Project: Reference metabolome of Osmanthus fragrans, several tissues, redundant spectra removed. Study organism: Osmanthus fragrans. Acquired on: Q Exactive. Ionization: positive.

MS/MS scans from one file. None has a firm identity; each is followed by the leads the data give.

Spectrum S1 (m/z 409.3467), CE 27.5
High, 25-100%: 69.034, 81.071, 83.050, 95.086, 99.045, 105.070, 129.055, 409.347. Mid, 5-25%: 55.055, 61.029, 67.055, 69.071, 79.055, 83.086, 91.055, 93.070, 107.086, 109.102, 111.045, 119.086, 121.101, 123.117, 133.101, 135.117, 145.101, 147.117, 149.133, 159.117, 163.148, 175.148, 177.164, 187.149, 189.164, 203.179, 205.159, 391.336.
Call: Losses from the precursor: H2O to 391.336. By mass alone: 163.148 C12H19+, 159.117 C12H15+, 149.133 C11H17+, 147.117 C11H15+, 145.101 C11H13+, 135.117 C10H15+, 133.101 C10H13+, 129.055 C6H9O3+, 123.117 C9H15+, 121.101 C9H13+, 119.086 C9H11+, 111.045 C6H7O2+, 109.102 C8H13+, 107.086 C8H11+, 105.070 C8H9+, 99.045 C5H7O2+, 95.086 C7H11+, 93.070 C7H9+, 91.055 C7H7+, 83.050 C5H7O+, 81.071 C6H9+. Formula: undetermined. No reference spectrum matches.

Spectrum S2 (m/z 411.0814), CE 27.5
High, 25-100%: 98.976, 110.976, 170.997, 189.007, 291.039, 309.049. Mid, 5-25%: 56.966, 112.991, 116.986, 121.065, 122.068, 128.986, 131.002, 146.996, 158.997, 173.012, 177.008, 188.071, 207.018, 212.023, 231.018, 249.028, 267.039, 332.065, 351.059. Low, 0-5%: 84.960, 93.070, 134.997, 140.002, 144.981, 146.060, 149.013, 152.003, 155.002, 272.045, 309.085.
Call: Probably not a sample metabolite as such: calcium adduct ion, CaC13H23O12+.

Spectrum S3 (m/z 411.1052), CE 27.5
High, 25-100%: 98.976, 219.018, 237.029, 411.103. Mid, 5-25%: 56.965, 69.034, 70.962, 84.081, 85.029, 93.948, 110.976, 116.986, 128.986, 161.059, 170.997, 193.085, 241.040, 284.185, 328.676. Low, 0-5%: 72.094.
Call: By mass alone: 85.029 C4H5O2+, 84.081 C5H10N+. Formula: undetermined. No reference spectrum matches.
